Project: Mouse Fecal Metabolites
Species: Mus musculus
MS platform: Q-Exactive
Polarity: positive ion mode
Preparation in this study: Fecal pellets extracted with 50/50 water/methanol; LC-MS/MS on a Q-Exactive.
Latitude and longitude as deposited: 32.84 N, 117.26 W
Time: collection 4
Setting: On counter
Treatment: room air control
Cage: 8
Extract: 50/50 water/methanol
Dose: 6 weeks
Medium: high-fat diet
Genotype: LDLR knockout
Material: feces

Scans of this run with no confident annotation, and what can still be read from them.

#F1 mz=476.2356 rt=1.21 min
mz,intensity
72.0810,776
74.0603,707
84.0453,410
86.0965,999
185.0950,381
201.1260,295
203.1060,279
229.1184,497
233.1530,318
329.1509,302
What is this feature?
Tentative composition C19H34N5O9+. This scan alone may not settle the call.
Peaks:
329.1509: C18H21N2O4+ loss of CH13N3O5
233.1530: C15H21O2+
229.1184: C10H17N2O4+
203.1060: C13H15O2+
86.0965: C5H12N+
84.0453: C4H6NO+
74.0603: C3H8NO+
72.0810: C4H10N+

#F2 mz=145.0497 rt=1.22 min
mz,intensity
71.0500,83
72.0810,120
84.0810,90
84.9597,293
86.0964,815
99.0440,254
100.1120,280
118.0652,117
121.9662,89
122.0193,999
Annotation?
Precursor loses CH2O2 to 99.0440. By mass alone: 71.0500 C4H7O+. No confident formula. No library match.

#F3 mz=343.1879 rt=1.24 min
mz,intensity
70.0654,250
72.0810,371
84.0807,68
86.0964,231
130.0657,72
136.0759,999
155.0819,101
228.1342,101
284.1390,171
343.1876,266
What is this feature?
C17H23N6O2+; most likely C17H22N6O2 as [M+H]+. No structure assigned. This scan alone may not settle the call.
Peaks:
343.1876: C17H23N6O2+ (precursor)
284.1390: C16H18N3O2+ loss of CH5N3
228.1342: C8H16N6O2+•
155.0819: C7H11N2O2+ loss of C10H12N4
136.0759: C8H10NO+
130.0657: C9H8N+
86.0964: C5H12N+
84.0807: C5H10N+
72.0810: C4H10N+
70.0654: C4H8N+
Candidates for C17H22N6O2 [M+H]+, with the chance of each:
0.40 NC(N)=NCCCC1NC(=O)C(Cc2c[nH]c3ccccc23)NC1=O
0.60 none of these

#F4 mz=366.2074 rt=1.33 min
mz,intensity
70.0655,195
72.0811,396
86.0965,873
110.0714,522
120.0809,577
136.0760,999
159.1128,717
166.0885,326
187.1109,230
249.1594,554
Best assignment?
By mass alone: 120.0809 C8H10N+, 86.0965 C5H12N+, 72.0811 C4H10N+, 70.0655 C4H8N+. Possible markers: 120.0809 (phenylalanine immonium), 86.0965 (leucine or isoleucine immonium), 70.0655 (proline immonium). No confident formula. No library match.

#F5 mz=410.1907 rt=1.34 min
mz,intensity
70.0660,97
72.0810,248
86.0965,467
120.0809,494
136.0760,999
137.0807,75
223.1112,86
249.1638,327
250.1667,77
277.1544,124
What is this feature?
C19H28N3O7+; most likely C19H27N3O7 as [M+H]+. No structure assigned. Class: Polypeptides.
Peaks:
277.1544: C15H21N2O3+ loss of C4H7NO4
223.1112: C16H15O+ loss of C3H13N3O6
136.0760: C8H10NO+
120.0809: C8H10N+
86.0965: C5H12N+
72.0810: C4H10N+
70.0660: C4H8N+
Candidates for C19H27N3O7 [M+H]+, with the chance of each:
0.25 Leu-Tyr-Asp, CC(C)CC(N)C(=O)NC(Cc1ccc(O)cc1)C(=O)NC(CC(=O)O)C(=O)O
0.06 Ile-Tyr-Asp, CCC(C)C(N)C(=O)NC(Cc1ccc(O)cc1)C(=O)NC(CC(=O)O)C(=O)O
0.69 none of these

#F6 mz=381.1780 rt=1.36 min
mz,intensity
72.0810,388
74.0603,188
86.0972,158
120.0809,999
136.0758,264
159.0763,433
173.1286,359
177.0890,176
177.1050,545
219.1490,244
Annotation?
Tentative composition C17H25N4O6+.
Peaks:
219.1490: C13H19N2O+ loss of C4H6N2O5
177.0890: C9H11N3O+•
173.1286: C8H17N2O2+
159.0763: C6H11N2O3+
136.0758: C8H10NO+
120.0809: C8H10N+
86.0972: C5H12N+
74.0603: C3H8NO+
72.0810: C4H10N+

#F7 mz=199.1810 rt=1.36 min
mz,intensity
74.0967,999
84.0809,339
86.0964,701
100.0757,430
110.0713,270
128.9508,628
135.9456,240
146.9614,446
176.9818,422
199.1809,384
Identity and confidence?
C11H23N2O+; most likely C11H22N2O as [M+H]+. No structure assigned.

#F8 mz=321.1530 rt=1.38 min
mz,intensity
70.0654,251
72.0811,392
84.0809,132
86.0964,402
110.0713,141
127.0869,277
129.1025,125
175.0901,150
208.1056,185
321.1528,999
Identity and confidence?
By mass alone: 86.0964 C5H12N+, 84.0809 C5H10N+, 72.0811 C4H10N+, 70.0654 C4H8N+. Possible markers: 86.0964 (leucine or isoleucine immonium), 84.0809 (lysine or pipecolate immonium), 70.0654 (proline immonium). No confident formula. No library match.

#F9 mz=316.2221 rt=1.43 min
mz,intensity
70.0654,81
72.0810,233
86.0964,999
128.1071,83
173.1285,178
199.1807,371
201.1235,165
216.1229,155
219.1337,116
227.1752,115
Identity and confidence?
C15H30N3O4+; most likely C15H29N3O4 as [M+H]+. No structure assigned. This scan alone may not settle the call.
Peaks:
227.1752: C12H23N2O2+ loss of C3H7NO2
219.1337: C9H19N2O4+ loss of C6H11N
216.1229: C10H18NO4+ loss of C5H12N2
201.1235: C9H17N2O3+ loss of C6H13NO
199.1807: C11H23N2O+ loss of C4H7NO3
173.1285: C8H17N2O2+ loss of C7H13NO2
128.1071: C7H14NO+ loss of C8H16N2O3
86.0964: C5H12N+
72.0810: C4H10N+
70.0654: C4H8N+

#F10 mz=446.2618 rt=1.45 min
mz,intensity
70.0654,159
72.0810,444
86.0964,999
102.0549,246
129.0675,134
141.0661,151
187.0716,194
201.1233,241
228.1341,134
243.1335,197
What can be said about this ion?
By mass alone: 102.0549 C4H8NO2+, 86.0964 C5H12N+, 72.0810 C4H10N+, 70.0654 C4H8N+. Possible markers: 86.0964 (leucine or isoleucine immonium), 70.0654 (proline immonium). No confident formula. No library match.

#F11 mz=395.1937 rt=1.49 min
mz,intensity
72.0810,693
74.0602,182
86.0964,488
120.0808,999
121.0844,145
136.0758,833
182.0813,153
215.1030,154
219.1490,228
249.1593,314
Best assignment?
C18H27N4O6+; most likely C18H26N4O6 as [M+H]+. No structure assigned.
Peaks:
249.1593: C14H21N2O2+ loss of C4H6N2O4
219.1490: C13H19N2O+ loss of C5H8N2O5
215.1030: C9H15N2O4+ loss of C9H12N2O2
182.0813: C9H12NO3+
136.0758: C8H10NO+
120.0808: C8H10N+
86.0964: C5H12N+
74.0602: C3H8NO+
72.0810: C4H10N+

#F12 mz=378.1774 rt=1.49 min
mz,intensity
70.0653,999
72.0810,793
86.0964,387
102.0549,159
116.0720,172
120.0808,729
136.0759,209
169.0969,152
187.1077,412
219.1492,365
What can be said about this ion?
By mass alone: 120.0808 C8H10N+, 102.0549 C4H8NO2+, 86.0964 C5H12N+, 72.0810 C4H10N+, 70.0653 C4H8N+. Possible markers: 120.0808 (phenylalanine immonium), 86.0964 (leucine or isoleucine immonium), 70.0653 (proline immonium). No confident formula. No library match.

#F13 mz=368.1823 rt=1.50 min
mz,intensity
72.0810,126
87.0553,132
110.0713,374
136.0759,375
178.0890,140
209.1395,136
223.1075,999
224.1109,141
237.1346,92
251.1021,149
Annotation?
[M+H]+ of C17H25N3O6; a weak lead is Ser-Tyr-Val, CC(C)C(NC(=O)C(Cc1ccc(O)cc1)NC(=O)C(N)CO)C(=O)O or something close to it.
Peaks:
251.1021: C12H15N2O4+ loss of C5H11NO2
237.1346: C10H21O6+ loss of C7H5N3
223.1075: C11H15N2O3+ loss of C6H11NO3
209.1395: C9H21O5+ loss of C8H5N3O
136.0759: C8H10NO+
110.0713: C5H8N3+
87.0553: C3H7N2O+
72.0810: C4H10N+
Candidates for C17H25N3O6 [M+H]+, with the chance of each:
0.67 Ser-Tyr-Val, CC(C)C(NC(=O)C(Cc1ccc(O)cc1)NC(=O)C(N)CO)C(=O)O
0.05 Tyr-Ser-Val, CC(C)C(NC(=O)C(CO)NC(=O)C(N)Cc1ccc(O)cc1)C(=O)O
0.28 none of these

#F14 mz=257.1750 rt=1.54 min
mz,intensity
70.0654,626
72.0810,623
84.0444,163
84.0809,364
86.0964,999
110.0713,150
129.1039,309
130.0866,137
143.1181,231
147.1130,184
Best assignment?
By mass alone: 86.0964 C5H12N+, 84.0809 C5H10N+, 72.0810 C4H10N+, 70.0654 C4H8N+. Possible markers: 86.0964 (leucine or isoleucine immonium), 84.0809 (lysine or pipecolate immonium), 70.0654 (proline immonium). No confident formula. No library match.

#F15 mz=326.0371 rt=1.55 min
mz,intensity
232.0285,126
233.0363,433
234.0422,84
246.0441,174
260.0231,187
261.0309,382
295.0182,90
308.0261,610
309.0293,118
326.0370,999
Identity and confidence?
Likely Urothion, CSc1c(C(O)CO)sc2nc3nc(N)[nH]c(=O)c3nc12 (C11H11N5O3S2, [M+H]+).
Peaks:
326.0370: C11H12N5O3S2+ (precursor)
308.0261: C11H10N5O2S2+ loss of H2O
295.0182: C10H9N5O2S2+•
261.0309: C10H7N5O2S+•
260.0231: C10H6N5O2S+ loss of CH6OS
246.0441: C10H8N5OS+ loss of CH4O2S
232.0285: C9H6N5OS+ loss of C2H6O2S
Candidates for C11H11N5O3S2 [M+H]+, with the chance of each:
0.77 Urothion, CSc1c(C(O)CO)sc2nc3nc(N)[nH]c(=O)c3nc12
0.23 none of these

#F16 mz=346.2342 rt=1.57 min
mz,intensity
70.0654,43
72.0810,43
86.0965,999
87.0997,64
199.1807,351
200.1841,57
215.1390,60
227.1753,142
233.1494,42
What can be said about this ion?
[M+H]+ of C16H31N3O5; a weak lead is Leu-Leu-Thr, CC(C)CC(N)C(=O)NC(CC(C)C)C(=O)NC(C(=O)O)C(C)O or something close to it. Class: Polypeptides.
Peaks:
233.1494: C10H21N2O4+ loss of C6H11NO
227.1753: C12H23N2O2+ loss of C4H9NO3
215.1390: C10H19N2O3+ loss of C6H13NO2
199.1807: C11H23N2O+ loss of C5H9NO4
86.0965: C5H12N+
72.0810: C4H10N+
70.0654: C4H8N+

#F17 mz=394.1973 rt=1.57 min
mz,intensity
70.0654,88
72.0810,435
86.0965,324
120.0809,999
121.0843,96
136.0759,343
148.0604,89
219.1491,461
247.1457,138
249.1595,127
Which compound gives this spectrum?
[M+H]+ of C19H27N3O6; a weak lead is Val-Phe-Glu, CC(C)C(N)C(=O)NC(Cc1ccccc1)C(=O)NC(CCC(=O)O)C(=O)O or something close to it.
Peaks:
249.1595: C14H21N2O2+ loss of C5H7NO4
247.1457: C14H19N2O2+ loss of C5H9NO4
219.1491: C13H19N2O+ loss of C6H9NO5
148.0604: C5H10NO4+
136.0759: C8H10NO+
120.0809: C8H10N+
86.0965: C5H12N+
72.0810: C4H10N+
70.0654: C4H8N+
Candidates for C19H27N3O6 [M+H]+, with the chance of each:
0.54 Val-Phe-Glu, CC(C)C(N)C(=O)NC(Cc1ccccc1)C(=O)NC(CCC(=O)O)C(=O)O
0.46 none of these

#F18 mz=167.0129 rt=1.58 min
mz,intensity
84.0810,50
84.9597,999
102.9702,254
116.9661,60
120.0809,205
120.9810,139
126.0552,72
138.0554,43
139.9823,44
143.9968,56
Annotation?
Probably not a sample metabolite as such: calcium adduct ion, CaC5H7N2O2+.

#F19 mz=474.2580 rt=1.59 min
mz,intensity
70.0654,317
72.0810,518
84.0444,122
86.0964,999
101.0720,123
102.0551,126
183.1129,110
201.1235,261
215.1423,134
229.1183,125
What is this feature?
C20H36N5O8+; most likely C20H35N5O8 as [M+H]+. No structure assigned. This scan alone may not settle the call.
Peaks:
229.1183: C10H17N2O4+
215.1423: C15H19O+
201.1235: C9H17N2O3+
183.1129: C9H15N2O2+
102.0551: C4H8NO2+
101.0720: C4H9N2O+
86.0964: C5H12N+
84.0444: C4H6NO+
72.0810: C4H10N+
70.0654: C4H8N+

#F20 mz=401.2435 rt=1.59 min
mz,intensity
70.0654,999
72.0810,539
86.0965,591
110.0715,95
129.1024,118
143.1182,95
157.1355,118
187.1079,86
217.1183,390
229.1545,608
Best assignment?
By mass alone: 86.0965 C5H12N+, 72.0810 C4H10N+, 70.0654 C4H8N+. Possible markers: 86.0965 (leucine or isoleucine immonium), 70.0654 (proline immonium). Ranked ion formulas (unconfirmed): C23H33N2O4+ (score 0.32, explains 93%). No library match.

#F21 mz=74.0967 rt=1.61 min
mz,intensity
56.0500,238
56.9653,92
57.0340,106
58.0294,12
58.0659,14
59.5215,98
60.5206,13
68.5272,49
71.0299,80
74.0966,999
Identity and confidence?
Tentative composition C4H12N+.

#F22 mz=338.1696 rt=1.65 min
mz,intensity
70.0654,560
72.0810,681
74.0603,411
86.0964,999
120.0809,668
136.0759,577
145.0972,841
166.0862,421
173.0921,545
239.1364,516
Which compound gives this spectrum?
[M+H]+ of C16H23N3O5; a weak lead is Ala-Thr-Phe, CC(N)C(=O)NC(C(=O)NC(Cc1ccccc1)C(=O)O)C(C)O or something close to it.
Peaks:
173.0921: C7H13N2O3+ loss of C9H11NO2
166.0862: C9H12NO2+ loss of C7H12N2O3
145.0972: C6H13N2O2+ loss of C10H11NO3
136.0759: C8H10NO+
120.0809: C8H10N+
86.0964: C5H12N+
74.0603: C3H8NO+
72.0810: C4H10N+
70.0654: C4H8N+
Candidates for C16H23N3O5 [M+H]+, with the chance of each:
0.11 Ala-Thr-Phe, CC(N)C(=O)NC(C(=O)NC(Cc1ccccc1)C(=O)O)C(C)O
0.04 Thr-Ala-Phe, CC(NC(=O)C(N)C(C)O)C(=O)NC(Cc1ccccc1)C(=O)O
0.85 none of these

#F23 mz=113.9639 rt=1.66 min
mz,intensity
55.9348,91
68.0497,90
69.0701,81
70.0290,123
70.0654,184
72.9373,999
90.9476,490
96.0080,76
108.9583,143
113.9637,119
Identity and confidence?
Probably not a sample metabolite as such: iron adduct ion, FeC2H4NO+.

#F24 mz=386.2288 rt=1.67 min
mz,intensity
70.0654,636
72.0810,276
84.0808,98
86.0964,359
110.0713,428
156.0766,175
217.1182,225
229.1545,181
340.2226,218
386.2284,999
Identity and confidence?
C18H32N3O6+; most likely C18H31N3O6 as [M+H]+. No structure assigned.
Peaks:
386.2284: C18H32N3O6+ (precursor)
340.2226: C17H30N3O4+ loss of CH2O2
229.1545: C11H21N2O3+ loss of C7H11NO3
217.1182: C9H17N2O4+ loss of C9H15NO2
156.0766: C6H10N3O2+
110.0713: C5H8N3+
86.0964: C5H12N+
84.0808: C5H10N+
72.0810: C4H10N+
70.0654: C4H8N+

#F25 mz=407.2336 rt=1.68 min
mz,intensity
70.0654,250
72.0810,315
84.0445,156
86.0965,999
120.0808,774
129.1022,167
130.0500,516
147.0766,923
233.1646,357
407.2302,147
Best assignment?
By mass alone: 130.0500 C5H8NO3+, 120.0808 C8H10N+, 86.0965 C5H12N+, 84.0445 C4H6NO+, 72.0810 C4H10N+, 70.0654 C4H8N+. Possible markers: 120.0808 (phenylalanine immonium), 86.0965 (leucine or isoleucine immonium), 84.0445 (glutamate or glutamine fragment). Ranked ion formulas (unconfirmed): C25H31N2O3+ (score 0.24, explains 86%). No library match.

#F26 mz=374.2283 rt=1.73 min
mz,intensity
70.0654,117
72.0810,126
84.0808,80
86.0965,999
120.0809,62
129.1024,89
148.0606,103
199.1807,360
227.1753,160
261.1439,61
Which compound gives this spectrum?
[M+H]+ of C17H31N3O6; a weak lead is Ile-Ile-Glu, CCC(C)C(N)C(=O)NC(C(=O)NC(CCC(=O)O)C(=O)O)C(C)CC or something close to it.
Peaks:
261.1439: C11H21N2O5+ loss of C6H11NO
227.1753: C12H23N2O2+ loss of C5H9NO4
199.1807: C11H23N2O+ loss of C6H9NO5
148.0606: C5H10NO4+
129.1024: C6H13N2O+
120.0809: C8H10N+
86.0965: C5H12N+
84.0808: C5H10N+
72.0810: C4H10N+
70.0654: C4H8N+
Candidates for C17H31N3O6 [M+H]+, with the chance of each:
0.16 Ile-Ile-Glu, CCC(C)C(N)C(=O)NC(C(=O)NC(CCC(=O)O)C(=O)O)C(C)CC
0.10 Leu-Leu-Glu, CC(C)CC(N)C(=O)NC(CC(C)C)C(=O)NC(CCC(=O)O)C(=O)O
0.07 Ile-Leu-Glu, CCC(C)C(N)C(=O)NC(CC(C)C)C(=O)NC(CCC(=O)O)C(=O)O
0.05 Leu-Ile-Glu, CCC(C)C(NC(=O)C(N)CC(C)C)C(=O)NC(CCC(=O)O)C(=O)O
0.62 none of these

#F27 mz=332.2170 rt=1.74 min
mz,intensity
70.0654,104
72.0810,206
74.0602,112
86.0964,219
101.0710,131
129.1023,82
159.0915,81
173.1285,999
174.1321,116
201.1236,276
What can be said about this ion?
C15H30N3O5+; most likely C15H29N3O5 as [M+H]+. No structure assigned.
Peaks:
201.1236: C9H17N2O3+ loss of C6H13NO2
173.1285: C8H17N2O2+ loss of C7H13NO3
159.0915: C10H11N2+ loss of C5H19NO5
129.1023: C6H13N2O+
101.0710: C4H9N2O+
86.0964: C5H12N+
74.0602: C3H8NO+
72.0810: C4H10N+
70.0654: C4H8N+
Candidates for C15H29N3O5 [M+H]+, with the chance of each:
0.20 Thr-Val-Leu, CC(C)CC(NC(=O)C(NC(=O)C(N)C(C)O)C(C)C)C(=O)O
0.14 Thr-Val-Ile, CCC(C)C(NC(=O)C(NC(=O)C(N)C(C)O)C(C)C)C(=O)O
0.66 none of these

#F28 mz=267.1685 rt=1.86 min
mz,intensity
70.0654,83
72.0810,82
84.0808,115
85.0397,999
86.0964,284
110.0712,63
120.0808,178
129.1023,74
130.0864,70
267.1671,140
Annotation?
[M+Na]+ of C12H24N2O3; a weak lead is Leucylleucine, CC(C)CC(N)C(=O)NC(CC(C)C)C(=O)O or something close to it. Class: Carboxylic acids and derivatives. This scan alone may not settle the call.
Peaks:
267.1671: C12H24N2NaO3+ (precursor)
130.0864: C6H12NO2+ loss of C6H12NNaO
129.1023: C6H13N2O+ loss of C6H11NaO2
120.0808: C8H10N+ loss of C4H14NNaO3
86.0964: C5H12N+ loss of C7H12NNaO3
85.0397: C3H5N2O+ loss of C9H19NaO2
84.0808: C5H10N+ loss of C7H14NNaO3
72.0810: C4H10N+ loss of C8H14NNaO3
70.0654: C4H8N+ loss of C8H16NNaO3
Candidates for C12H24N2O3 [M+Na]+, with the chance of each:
0.05 Isoleucylisoleucine, CCC(C)C(N)C(=O)NC(C(=O)O)C(C)CC
0.03 H-Ile-Leu-OH, CCC(C)C(N)C(=O)NC(CC(C)C)C(=O)O
0.03 Leucylleucine, CC(C)CC(N)C(=O)NC(CC(C)C)C(=O)O
0.89 none of these

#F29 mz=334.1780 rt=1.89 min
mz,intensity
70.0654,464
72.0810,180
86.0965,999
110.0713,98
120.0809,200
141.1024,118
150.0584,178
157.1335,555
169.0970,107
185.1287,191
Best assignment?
Tentative composition C17H24N3O4+.
Peaks:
185.1287: C9H17N2O2+ loss of C8H7NO2
169.0970: C8H13N2O2+ loss of C9H11NO2
157.1335: C8H17N2O+ loss of C9H7NO3
141.1024: C7H13N2O+ loss of C10H11NO3
120.0809: C8H10N+
110.0713: C5H8N3+
86.0965: C5H12N+
72.0810: C4H10N+
70.0654: C4H8N+

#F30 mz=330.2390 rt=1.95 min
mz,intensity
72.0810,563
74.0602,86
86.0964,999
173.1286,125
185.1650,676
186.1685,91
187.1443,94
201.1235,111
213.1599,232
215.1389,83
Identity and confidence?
C16H32N3O4+; most likely C16H31N3O4 as [M+H]+. No structure assigned.
Peaks:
215.1389: C10H19N2O3+ loss of C6H13NO
213.1599: C11H21N2O2+ loss of C5H11NO2
201.1235: C9H17N2O3+ loss of C7H15NO
187.1443: C9H19N2O2+ loss of C7H13NO2
185.1650: C10H21N2O+ loss of C6H11NO3
173.1286: C8H17N2O2+ loss of C8H15NO2
86.0964: C5H12N+
74.0602: C3H8NO+
72.0810: C4H10N+
Candidates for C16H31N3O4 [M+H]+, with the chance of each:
0.11 Leu-Val-Val, CC(C)CC(N)C(=O)NC(C(=O)NC(C(=O)O)C(C)C)C(C)C
0.05 Ile-Val-Val, CCC(C)C(N)C(=O)NC(C(=O)NC(C(=O)O)C(C)C)C(C)C
0.05 Val-Ile-Val, CCC(C)C(NC(=O)C(N)C(C)C)C(=O)NC(C(=O)O)C(C)C
0.03 Val-Leu-Val, CC(C)CC(NC(=O)C(N)C(C)C)C(=O)NC(C(=O)O)C(C)C
0.76 none of these
